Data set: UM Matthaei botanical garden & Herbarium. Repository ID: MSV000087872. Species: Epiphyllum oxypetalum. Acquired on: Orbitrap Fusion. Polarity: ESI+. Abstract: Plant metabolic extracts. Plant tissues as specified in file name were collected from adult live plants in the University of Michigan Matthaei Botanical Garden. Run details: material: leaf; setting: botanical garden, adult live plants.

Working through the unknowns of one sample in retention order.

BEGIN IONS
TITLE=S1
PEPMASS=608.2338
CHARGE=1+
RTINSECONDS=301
69.0344 3
84.0614 2
85.0290 6 C4H5O2+
127.0389 4
137.0596 7 C8H9O2+
151.0753 24 C9H11O2+
177.0549 5 C10H9O3+
182.1176 54 C10H16NO2+
245.7857 2
266.9109 3
360.1804 100 C20H26NO5+
496.9471 3
END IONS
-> Ion formula probably C29H38NO13+. This ion alone may not settle the call. Confidence 0.78.

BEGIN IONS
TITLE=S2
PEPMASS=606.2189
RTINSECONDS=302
85.0293 4
127.0399 4 C6H7O3+
137.0599 2
145.0283 3
145.0501 3
151.0755 3
171.1591 2
177.0545 100 C10H9O3+
182.1173 11 C10H16NO2+
208.0976 3
231.0503 3
349.1272 1
358.1645 83 C20H24NO5+
430.1739 1
546.2147 4
547.2158 37 C28H35O11+ (CHNO2 lost)
588.4332 1
606.2155 27 C29H36NO13+ (precursor)
END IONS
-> Likely formula C29H35NO13 ([M+H]+, ion C29H36NO13+). Likely class: Organooxygen compounds. Confidence 0.85.

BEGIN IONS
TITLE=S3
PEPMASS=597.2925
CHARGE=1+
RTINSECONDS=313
72.0815 37 C4H10N+
120.0812 22 C8H10N+
126.0912 42 C7H12NO+
130.0862 36 C6H12NO2+
146.0600 100 C9H8NO+
154.0862 30 C8H12NO2+
172.0969 30 C8H14NO3+
182.0817 14 C9H12NO3+
217.1334 42 C13H17N2O+
245.1282 93 C14H17N2O2+
261.1224 21 C14H17N2O3+
273.1595 37 C16H21N2O2+
282.1114 17 C15H14N4O2+•
307.1288 15 C15H19N2O5+
317.1497 20 C17H21N2O4+
336.7344 14
426.2034 19 C23H28N3O5+
597.2969 30 C31H41N4O8+ (precursor)
END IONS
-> Ion formula probably C31H41N4O8+. Confidence 0.51.

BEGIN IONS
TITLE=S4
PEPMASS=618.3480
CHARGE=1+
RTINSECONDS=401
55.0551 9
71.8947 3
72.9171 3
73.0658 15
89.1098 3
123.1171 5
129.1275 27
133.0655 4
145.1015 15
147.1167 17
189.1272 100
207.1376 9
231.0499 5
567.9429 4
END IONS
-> Candidate ion formulas, none certain: C30H52NO12+ (score 0.67, explains 70%). If C30H52NO12+: peaks explained: 231.0499 C9H11O7+, 207.1376 C13H19O2+, 189.1272 C13H17O+, 147.1167 C11H15+, 145.1015 C11H13+, 133.0655 C9H9O+, 129.1275 C8H17O+, 123.1171 C9H15+, 73.0658 C4H9O+, 55.0551 C4H7+.
